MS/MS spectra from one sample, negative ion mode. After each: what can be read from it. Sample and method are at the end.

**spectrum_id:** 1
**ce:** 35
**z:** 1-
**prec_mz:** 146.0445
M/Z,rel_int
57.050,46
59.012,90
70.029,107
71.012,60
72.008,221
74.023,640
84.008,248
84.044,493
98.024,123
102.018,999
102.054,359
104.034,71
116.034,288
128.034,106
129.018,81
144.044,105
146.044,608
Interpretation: Mass differences fit H2O to 128.034, CH2O to 116.034, CO2 to 102.054. Formula: undetermined. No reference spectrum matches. RT 4.8 min.

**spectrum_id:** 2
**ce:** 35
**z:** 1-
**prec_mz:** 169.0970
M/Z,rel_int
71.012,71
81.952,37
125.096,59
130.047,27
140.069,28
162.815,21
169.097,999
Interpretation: Best ion formula, uncertain: C8H13N2O2-. The call may need more than this one scan. RT 5.3 min.

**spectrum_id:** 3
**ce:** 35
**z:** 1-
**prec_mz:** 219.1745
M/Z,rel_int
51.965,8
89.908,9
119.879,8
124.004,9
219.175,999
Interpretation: Best ion formula, uncertain: C15H23O-. RT 5.7 min.

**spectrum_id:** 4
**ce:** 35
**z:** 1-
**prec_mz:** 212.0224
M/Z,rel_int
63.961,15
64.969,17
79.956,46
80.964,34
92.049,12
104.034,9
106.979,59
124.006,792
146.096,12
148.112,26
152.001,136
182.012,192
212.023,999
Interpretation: Ion formula C5H10NO6S-; adduct and structure open. RT 6.0 min.

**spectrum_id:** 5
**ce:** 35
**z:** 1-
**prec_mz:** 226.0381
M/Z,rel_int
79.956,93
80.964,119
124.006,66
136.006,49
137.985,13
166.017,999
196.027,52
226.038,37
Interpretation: Mass differences fit C2H4O2 to 166.017. Candidate ion formulas, none certain: C8H9N3O3P- (60% of fragment height). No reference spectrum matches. RT 6.0 min.

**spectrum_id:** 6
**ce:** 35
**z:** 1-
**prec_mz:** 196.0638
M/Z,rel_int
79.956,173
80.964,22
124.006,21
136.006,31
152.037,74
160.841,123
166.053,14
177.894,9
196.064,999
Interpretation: Best ion formula, uncertain: C6H14NO4S-. The call may need more than this one scan. The spectrum may be mixed. RT 6.6 min.

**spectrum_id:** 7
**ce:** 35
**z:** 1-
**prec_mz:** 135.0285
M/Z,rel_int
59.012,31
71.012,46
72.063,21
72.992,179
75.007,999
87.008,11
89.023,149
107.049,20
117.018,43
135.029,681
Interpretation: Ion formula C4H7O5-; adduct and structure open. RT 6.8 min.

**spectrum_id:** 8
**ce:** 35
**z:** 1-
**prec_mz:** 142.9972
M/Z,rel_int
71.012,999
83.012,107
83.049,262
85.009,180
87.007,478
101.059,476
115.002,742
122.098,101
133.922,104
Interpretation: Mass differences fit CO to 115.002. Formula: undetermined. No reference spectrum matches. The spectrum may be mixed. RT 7.0 min.

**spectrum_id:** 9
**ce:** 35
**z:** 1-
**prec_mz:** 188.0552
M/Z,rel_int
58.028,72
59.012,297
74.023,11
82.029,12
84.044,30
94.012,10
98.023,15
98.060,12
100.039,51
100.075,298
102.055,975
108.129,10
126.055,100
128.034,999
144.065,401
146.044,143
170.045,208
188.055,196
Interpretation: Best ion formula, uncertain: C7H10NO5-. Another ion of the same compound would help confirm this. RT 8.0 min.

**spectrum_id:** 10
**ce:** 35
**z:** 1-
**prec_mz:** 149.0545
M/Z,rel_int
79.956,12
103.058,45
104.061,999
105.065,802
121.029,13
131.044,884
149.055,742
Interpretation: Mass differences fit H2O to 131.044, CO2 to 105.065. Formula: undetermined. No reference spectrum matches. RT 8.0 min.

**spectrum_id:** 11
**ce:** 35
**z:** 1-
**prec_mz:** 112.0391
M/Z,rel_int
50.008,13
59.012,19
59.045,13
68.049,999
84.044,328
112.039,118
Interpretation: Mass differences fit CO to 84.044, CO2 to 68.049. Formula: undetermined. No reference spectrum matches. RT 8.4 min.

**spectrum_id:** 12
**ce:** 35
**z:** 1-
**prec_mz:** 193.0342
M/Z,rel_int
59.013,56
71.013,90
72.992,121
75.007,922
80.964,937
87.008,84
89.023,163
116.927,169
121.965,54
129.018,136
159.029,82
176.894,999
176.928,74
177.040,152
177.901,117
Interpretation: Ion formula C6H9O7-; adduct and structure open. A better scan would help confirm this. Some main peaks are unassigned, so the spectrum may be mixed. RT 9.0 min.

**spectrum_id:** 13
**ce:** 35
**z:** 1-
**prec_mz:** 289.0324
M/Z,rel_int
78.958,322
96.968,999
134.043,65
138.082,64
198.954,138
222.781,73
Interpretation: Best ion formula, uncertain: C7H14O10P-. The call may need more than this one scan. RT 9.8 min.

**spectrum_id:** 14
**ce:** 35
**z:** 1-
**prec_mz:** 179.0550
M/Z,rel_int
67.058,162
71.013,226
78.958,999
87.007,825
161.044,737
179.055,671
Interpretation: Ion C6H11O6-, likely [M-H]- of C6H12O6; structure open. The spectrum may be mixed. RT 9.9 min.

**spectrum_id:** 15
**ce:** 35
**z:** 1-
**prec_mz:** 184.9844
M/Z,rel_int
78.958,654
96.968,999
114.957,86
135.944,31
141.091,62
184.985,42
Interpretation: Reads as inorganic or metal-containing ion. The spectrum may be mixed. RT 10.5 min.

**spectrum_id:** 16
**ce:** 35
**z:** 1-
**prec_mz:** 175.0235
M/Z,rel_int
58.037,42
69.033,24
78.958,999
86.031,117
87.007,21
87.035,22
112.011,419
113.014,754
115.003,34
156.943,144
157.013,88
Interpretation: Best ion formula, uncertain: C6H7O6-. Another ion of the same compound would help confirm this. Some main peaks are unassigned, so the spectrum may be mixed. The spectrum may be mixed. RT 10.9 min.

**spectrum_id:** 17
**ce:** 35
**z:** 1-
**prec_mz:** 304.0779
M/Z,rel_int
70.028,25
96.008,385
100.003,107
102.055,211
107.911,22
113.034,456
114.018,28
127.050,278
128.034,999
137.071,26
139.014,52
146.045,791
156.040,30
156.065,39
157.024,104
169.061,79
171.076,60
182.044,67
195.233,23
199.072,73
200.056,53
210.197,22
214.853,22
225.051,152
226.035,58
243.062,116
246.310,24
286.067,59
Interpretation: Ion C10H14N3O8-, likely [M-H]- of C10H15N3O8; structure open. RT 11.2 min.

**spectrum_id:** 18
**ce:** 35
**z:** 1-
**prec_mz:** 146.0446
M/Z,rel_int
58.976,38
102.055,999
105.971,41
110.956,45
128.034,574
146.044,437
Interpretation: Ion formula C5H8NO4-; adduct and structure open. A better scan would help confirm this. RT 11.7 min.

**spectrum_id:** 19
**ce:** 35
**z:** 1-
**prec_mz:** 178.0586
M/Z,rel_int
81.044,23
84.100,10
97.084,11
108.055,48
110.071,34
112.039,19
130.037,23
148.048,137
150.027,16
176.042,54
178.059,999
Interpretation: Mass differences fit C2H4 to 150.027, CH2O to 148.048. Formula: undetermined. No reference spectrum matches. RT 12.3 min.

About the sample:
Species: Mus musculus
Instrument: Thermo Q Exactive Orbitrap
Study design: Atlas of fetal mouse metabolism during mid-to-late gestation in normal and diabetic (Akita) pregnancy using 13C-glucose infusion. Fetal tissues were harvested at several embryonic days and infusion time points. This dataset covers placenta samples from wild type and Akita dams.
Preparation in this study: Tissue homogenized in cold 80% methanol, dried, reconstituted in 50% acetonitrile; HILIC (ZIC-pHILIC) on Vanquish UHPLC with Q Exactive, polarity switching, 13C-glucose tracing.
Run details: genotype: wild type; method: HILIC, polarity switching, 13C-glucose tracing; material: placenta; chromatography: HILIC; SeQuant ZIC-HILIC (150 x 2.1mm,5um)
Project: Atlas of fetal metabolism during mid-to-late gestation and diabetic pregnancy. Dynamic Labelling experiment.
